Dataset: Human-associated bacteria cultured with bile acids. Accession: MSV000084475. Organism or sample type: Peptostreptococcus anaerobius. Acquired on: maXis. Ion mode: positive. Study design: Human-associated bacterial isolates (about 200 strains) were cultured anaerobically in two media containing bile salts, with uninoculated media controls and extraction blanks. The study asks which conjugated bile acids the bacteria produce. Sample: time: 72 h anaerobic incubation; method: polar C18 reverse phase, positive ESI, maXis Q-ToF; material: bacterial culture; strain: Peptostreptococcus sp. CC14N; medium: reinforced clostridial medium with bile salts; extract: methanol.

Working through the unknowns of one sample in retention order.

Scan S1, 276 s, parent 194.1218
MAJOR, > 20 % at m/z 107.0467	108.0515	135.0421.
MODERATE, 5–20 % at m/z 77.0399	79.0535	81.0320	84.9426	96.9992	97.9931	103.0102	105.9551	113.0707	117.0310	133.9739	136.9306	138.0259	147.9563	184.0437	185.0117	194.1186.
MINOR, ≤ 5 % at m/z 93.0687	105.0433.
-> No annotation.

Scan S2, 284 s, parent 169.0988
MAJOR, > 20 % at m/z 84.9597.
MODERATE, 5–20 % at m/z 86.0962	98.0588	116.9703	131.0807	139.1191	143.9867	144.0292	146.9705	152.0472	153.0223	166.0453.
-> Fragments with one fitting formula: 86.0962 C5H12N+.

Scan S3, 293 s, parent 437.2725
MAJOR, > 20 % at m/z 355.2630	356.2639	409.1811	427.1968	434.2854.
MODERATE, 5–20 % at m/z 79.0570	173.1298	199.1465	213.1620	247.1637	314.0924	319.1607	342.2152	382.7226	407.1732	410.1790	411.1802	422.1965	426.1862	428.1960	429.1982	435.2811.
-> Ion formula probably C25H41O4S+. A better scan would help confirm this. Some main peaks are unassigned, so the spectrum may be mixed.

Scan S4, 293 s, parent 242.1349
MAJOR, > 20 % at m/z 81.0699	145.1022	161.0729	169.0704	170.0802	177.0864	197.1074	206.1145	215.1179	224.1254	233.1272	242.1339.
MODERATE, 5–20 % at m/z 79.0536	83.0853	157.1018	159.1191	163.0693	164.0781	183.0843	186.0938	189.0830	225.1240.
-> Losses from the precursor: 2 H2O to 206.1145. Fragments with one fitting formula: 83.0853 C6H11+.

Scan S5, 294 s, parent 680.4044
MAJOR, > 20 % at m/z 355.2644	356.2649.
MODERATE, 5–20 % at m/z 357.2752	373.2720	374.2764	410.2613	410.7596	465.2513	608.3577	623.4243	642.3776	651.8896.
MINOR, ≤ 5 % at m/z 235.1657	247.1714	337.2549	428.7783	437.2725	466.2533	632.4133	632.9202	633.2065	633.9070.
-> Ion formula probably C36H58NO11+. A better scan would help confirm this.

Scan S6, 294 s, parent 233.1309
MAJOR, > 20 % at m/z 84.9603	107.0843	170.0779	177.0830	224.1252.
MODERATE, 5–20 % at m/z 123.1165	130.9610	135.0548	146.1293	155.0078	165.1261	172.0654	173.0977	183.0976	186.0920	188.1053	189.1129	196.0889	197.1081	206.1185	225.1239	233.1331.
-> Fragments with one fitting formula: 123.1165 C9H15+.

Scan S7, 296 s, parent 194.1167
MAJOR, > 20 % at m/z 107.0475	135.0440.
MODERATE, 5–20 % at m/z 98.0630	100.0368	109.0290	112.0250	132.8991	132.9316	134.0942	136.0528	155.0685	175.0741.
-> Losses from the precursor: C3H9N to 135.0440. Composition C11H16NO2+; not identified further. A better scan would help confirm this.

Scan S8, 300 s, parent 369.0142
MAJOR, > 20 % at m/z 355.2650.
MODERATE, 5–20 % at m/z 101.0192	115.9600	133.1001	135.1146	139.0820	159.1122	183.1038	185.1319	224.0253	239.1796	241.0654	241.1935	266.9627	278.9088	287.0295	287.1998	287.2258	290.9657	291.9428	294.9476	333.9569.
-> Losses from the precursor: C6H6 to 290.9657.

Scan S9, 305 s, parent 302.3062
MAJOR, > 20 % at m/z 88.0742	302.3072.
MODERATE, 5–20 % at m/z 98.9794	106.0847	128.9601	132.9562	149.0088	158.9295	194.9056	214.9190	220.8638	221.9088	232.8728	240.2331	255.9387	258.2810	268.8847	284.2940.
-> Peaks explained: 284.2940 C18H38NO+, 240.2331 C15H30NO+. Ion formula probably C18H40NO2+.

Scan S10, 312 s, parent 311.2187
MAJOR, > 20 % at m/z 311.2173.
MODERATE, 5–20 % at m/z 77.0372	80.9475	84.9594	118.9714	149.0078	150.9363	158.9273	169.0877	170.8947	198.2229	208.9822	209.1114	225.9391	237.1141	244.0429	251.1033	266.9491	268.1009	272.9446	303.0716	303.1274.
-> Ion formula probably C16H32NaO4+. This ion alone may not settle the call.

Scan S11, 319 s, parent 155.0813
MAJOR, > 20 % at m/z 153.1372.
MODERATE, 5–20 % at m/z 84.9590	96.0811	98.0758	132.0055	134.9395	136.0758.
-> Ion formula probably C7H11N2O2+. Some main peaks are unassigned, so the spectrum may be mixed.

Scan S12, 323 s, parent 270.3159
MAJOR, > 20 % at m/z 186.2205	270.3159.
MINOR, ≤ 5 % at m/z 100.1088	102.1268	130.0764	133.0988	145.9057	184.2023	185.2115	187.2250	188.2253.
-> Composition C18H40N+; not identified further. A better scan would help confirm this.

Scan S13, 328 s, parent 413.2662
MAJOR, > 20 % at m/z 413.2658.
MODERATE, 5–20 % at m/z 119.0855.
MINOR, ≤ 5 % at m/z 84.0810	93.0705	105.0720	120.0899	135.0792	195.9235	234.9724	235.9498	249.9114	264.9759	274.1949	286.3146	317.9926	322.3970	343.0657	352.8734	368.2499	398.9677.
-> [M+Na]+ of C24H38O4; a weak lead is 7alpha-hydroxy-3-oxo-5beta-cholan-24-oate, CC(CCC(=O)O)C1CCC2C3C(O)CC4CC(=O)CCC4(C)C3CCC12C or something close to it. A better scan would help confirm this.
Possible structures for C24H38O4 [M+Na]+ (probability): 7alpha-hydroxy-3-oxo-5beta-cholan-24-oate, CC(CCC(=O)O)C1CCC2C3C(O)CC4CC(=O)CCC4(C)C3CCC12C 0.19; CC(CCC(=O)O)C1CCC2C3CC(=O)C4CC(O)CCC4(C)C3CCC12C 0.12; Apocholic acid, CC(CCC(=O)O)C1CCC2=C3CCC4CC(O)CCC4(C)C3CC(O)C21C 0.10; 3beta-Hydroxy-11-oxo-5beta-cholan-24-oic Acid, CC(CCC(=O)O)C1CCC2C3CCC4CC(O)CCC4(C)C3C(=O)CC12C 0.05; not listed 0.54

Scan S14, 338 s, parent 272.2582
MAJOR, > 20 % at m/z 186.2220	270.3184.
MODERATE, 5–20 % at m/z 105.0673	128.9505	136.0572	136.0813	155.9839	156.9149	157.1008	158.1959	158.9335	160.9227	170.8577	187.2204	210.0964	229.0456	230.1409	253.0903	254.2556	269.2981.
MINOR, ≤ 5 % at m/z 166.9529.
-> Composition C16H34NO2+; not identified further. Some main peaks are unassigned, so the spectrum may be mixed.

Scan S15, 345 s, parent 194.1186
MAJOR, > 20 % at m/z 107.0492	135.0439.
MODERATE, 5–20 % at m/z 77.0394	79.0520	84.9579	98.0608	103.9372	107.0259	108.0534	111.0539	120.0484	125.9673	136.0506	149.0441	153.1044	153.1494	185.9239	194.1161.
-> Losses from the precursor: C3H9N to 135.0439. Composition C11H16NO2+; not identified further. A better scan would help confirm this.

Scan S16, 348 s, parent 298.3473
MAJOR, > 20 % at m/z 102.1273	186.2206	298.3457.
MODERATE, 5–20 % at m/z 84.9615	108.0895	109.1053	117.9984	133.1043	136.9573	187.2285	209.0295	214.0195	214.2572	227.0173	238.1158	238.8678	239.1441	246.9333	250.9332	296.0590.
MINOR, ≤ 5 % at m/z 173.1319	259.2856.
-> Composition C20H44N+; not identified further.

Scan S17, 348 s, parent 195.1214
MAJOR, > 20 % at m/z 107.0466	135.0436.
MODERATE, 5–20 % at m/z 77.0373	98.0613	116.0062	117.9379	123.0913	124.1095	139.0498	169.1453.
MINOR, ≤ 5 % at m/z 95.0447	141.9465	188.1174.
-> Ion formula probably C11H16NO2+. The selected precursor is its M+1 isotope peak.

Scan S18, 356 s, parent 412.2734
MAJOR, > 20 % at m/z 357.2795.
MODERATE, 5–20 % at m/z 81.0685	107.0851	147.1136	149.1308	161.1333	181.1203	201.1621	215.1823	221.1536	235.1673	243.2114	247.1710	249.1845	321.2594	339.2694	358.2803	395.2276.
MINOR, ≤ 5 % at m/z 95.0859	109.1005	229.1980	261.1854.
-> Fragments with one fitting formula: 161.1333 C12H17+, 107.0851 C8H11+.

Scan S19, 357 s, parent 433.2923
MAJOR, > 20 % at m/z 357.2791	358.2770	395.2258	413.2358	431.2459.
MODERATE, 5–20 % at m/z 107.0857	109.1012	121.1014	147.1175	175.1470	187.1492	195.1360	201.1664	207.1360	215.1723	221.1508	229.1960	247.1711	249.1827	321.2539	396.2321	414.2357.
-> Composition C24H42NaO5+; not identified further. This ion alone may not settle the call. Some main peaks are unassigned, so the spectrum may be mixed.

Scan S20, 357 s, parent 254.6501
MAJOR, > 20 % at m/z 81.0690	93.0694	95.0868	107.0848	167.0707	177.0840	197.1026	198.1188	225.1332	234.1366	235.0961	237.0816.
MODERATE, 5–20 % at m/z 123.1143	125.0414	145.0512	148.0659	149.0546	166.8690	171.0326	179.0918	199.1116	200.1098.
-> No annotation.

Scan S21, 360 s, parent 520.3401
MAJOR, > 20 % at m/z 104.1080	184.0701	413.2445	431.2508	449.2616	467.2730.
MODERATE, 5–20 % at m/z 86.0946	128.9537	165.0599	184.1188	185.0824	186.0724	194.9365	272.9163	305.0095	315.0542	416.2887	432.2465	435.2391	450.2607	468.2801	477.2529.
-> Ion formula probably C26H51NO7P+. Some main peaks are unassigned, so the spectrum may be mixed.

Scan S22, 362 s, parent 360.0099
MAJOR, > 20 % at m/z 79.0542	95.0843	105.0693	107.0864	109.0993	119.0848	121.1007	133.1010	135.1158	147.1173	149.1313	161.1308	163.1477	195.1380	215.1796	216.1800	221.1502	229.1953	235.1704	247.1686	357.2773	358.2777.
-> Fragments with one fitting formula: 133.1010 C10H13+, 121.1007 C9H13+, 105.0693 C8H9+.
